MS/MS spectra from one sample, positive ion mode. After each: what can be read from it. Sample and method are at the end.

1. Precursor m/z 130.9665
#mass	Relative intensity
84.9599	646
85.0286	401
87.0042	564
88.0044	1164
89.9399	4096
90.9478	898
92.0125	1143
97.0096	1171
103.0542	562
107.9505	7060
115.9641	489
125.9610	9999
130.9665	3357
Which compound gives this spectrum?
Reads as inorganic or metal-containing ion. tR 2.0 min.

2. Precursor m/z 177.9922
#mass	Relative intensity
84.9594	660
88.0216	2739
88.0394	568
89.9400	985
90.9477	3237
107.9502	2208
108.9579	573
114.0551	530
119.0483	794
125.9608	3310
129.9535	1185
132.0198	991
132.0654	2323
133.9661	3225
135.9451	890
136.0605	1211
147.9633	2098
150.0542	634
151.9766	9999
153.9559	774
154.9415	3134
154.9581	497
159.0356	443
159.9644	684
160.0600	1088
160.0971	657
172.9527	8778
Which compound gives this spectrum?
Reads as inorganic or metal-containing ion. tR 2.0 min.

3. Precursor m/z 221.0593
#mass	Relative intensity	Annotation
108.0682	424	C6H8N2+•
185.0824	1396	C10H9N4+ loss of HCl
186.0900	4006	C10H10N4+•
221.0590	9999	C10H10ClN4+ precursor
Best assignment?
C10H10ClN4+; most likely C10H9ClN4 as [M+H]+. No structure assigned. tR 2.2 min.
Chance of each structure for C10H9ClN4 [M+H]+: 4-N-(6-chloropyridazin-3-yl)benzene-1,4-diamine, Nc1ccc(Nc2ccc(Cl)nn2)cc1 (0.22) | Nc1ccc(Nc2nccc(Cl)n2)cc1 (in silico) (0.03) | something else (0.75)

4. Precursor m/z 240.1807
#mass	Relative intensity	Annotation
89.0597	5449	C4H9O2+
107.0702	495	C4H11O3+ (piece *OCCOCCO)
133.0858	2868
177.1122	525	C8H17O4+ loss of C2H9NO
195.1225	9999	C8H19O5+ loss of C2H7N
Best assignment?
[M+NH4]+ of C10H22O5, probably 3,6,9,12-Tetraoxatetradecan-1-ol, CCOCCOCCOCCOCCO. Class: Organooxygen compounds. tR 2.4 min.
Chance of each structure for C10H22O5 [M+NH4]+: 3,6,9,12-Tetraoxatetradecan-1-ol, CCOCCOCCOCCOCCO (0.72) | something else (0.28)

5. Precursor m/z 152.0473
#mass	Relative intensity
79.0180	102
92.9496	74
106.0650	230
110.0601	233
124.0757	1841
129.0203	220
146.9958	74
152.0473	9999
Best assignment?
By mass alone: 79.0180 C5H3O+. tR 2.7 min.

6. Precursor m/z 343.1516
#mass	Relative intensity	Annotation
105.0335	8163	C7H5O+
140.0681	1407
163.0755	9999	C10H11O2+
Identity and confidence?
Tentative composition C18H24NaO5+. tR 2.9 min.

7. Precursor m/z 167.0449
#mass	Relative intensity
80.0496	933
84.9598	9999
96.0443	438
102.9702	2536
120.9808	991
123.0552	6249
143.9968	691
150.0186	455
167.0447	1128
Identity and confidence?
Precursor loses CO2 to 123.0552. By mass alone: 80.0496 C5H6N+. tR 3.0 min.

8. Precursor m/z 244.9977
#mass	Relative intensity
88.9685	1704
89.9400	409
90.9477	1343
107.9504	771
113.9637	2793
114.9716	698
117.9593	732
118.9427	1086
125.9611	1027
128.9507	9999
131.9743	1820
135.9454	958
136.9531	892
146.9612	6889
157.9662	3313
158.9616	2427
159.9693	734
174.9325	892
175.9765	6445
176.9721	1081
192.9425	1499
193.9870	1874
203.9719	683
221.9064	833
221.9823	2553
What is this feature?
Reads as inorganic or metal-containing ion. tR 3.5 min.
